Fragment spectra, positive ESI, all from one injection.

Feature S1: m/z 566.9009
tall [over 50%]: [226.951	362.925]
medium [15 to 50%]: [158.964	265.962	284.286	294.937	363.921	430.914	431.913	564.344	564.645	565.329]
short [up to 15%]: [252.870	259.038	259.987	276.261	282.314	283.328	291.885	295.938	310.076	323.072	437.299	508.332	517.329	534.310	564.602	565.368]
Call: Likely inorganic or metal-containing ion. A better scan would help confirm this. Retention 674 s.

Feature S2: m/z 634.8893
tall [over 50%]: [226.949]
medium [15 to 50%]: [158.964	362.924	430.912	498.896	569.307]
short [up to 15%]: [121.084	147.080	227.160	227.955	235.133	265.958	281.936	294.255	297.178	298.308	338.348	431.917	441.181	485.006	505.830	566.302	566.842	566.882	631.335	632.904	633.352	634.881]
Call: Likely inorganic or metal-containing ion. A better scan would help confirm this. Retention 634 s.

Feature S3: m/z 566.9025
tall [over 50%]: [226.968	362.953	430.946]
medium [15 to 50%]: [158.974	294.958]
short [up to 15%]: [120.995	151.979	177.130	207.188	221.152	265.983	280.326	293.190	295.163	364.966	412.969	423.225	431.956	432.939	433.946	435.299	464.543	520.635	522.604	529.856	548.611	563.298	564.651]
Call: Likely inorganic or metal-containing ion. A better scan would help confirm this. Retention 738 s.

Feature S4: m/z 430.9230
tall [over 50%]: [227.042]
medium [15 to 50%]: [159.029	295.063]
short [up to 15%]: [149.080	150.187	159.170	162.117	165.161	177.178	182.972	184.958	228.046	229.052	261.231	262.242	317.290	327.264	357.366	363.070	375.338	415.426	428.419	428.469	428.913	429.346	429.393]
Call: Likely inorganic or metal-containing ion. A better scan would help confirm this. Retention 691 s.

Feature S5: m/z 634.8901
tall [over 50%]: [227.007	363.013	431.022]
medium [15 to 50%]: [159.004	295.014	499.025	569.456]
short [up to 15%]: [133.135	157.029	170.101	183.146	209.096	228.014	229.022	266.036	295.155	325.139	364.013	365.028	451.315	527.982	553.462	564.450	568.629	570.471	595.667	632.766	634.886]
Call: Likely inorganic or metal-containing ion. A better scan would help confirm this. Retention 730 s.

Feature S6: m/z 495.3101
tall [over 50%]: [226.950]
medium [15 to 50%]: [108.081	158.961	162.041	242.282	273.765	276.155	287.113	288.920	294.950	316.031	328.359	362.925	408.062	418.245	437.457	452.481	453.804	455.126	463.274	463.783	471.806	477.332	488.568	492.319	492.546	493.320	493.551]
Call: Ion formula probably C29H44NaO5+. This ion alone may not settle the call. Retention 608 s.

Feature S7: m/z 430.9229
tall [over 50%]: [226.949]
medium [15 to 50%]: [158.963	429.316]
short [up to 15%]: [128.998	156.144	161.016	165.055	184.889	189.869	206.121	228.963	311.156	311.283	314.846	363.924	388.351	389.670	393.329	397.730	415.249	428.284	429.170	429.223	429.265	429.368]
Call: Likely inorganic or metal-containing ion. A better scan would help confirm this. Retention 630 s.

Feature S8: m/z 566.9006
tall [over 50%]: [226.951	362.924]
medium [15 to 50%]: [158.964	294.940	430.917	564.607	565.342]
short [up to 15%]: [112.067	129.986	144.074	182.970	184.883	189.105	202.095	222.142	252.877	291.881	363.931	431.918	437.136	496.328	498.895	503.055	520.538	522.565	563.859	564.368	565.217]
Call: Likely inorganic or metal-containing ion. A better scan would help confirm this. Retention 672 s.

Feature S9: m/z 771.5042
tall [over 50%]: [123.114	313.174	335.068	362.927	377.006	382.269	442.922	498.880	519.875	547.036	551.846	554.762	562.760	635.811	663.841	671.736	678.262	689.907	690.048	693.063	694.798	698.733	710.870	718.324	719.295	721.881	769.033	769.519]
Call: Ion formula probably C41H67N6O8+. This ion alone may not settle the call. Retention 365 s.

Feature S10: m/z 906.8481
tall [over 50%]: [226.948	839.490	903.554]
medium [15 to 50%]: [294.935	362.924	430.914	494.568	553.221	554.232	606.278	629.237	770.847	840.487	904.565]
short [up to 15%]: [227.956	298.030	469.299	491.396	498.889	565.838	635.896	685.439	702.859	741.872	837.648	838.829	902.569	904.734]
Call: Ion formula probably C57H112NO6+. A better scan would help confirm this. Much of the strong signal is not assigned to this ion. Retention 696 s.

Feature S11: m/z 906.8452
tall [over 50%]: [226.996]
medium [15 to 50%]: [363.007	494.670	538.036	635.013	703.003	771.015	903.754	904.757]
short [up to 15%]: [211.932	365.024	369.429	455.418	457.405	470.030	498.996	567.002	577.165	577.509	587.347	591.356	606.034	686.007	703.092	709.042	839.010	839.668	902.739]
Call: Ion formula probably C57H112NO6+. Much of the strong signal is not assigned to this ion. Retention 668 s.

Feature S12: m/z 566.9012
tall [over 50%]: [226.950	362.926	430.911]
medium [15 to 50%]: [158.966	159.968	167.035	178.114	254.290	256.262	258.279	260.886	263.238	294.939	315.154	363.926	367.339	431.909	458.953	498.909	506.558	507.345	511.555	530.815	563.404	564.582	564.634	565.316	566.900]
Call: Likely inorganic or metal-containing ion. A better scan would help confirm this. Retention 641 s.

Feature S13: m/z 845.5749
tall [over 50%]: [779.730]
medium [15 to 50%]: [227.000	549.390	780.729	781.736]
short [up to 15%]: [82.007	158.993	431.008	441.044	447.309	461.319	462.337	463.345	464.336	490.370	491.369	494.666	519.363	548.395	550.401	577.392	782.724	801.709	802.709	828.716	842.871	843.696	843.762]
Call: Ion formula probably C44H86KO12+. This ion alone may not settle the call. Much of the strong signal is not assigned to this ion. Retention 713 s.

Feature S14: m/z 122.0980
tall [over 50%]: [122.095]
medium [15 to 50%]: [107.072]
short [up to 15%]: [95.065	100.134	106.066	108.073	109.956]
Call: Likely N,N-Dimethylaniline, CN(C)c1ccccc1 (C8H11N, [M+H]+). Retention 519 s.
Ranked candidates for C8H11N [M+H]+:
- N,N-Dimethylaniline, CN(C)c1ccccc1, p=0.70
- none of these, p=0.30
Annotated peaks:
- 122.095: C8H12N+ (precursor)
- 106.066: C7H8N+

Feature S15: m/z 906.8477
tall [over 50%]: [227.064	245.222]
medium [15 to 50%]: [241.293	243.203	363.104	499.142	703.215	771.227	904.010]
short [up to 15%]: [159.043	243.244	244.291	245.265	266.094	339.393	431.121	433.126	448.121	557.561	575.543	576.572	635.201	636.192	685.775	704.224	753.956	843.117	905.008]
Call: Ion formula probably C57H112NO6+. Much of the strong signal is not assigned to this ion. Retention 727 s.

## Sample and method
Source: Cyanobacteria
Instrument: maXis
Preparation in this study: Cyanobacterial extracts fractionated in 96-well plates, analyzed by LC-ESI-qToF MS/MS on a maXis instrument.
Sample: method: LC-ESI-qToF MS/MS, maXis
Project: Cyanobacteria
Accession: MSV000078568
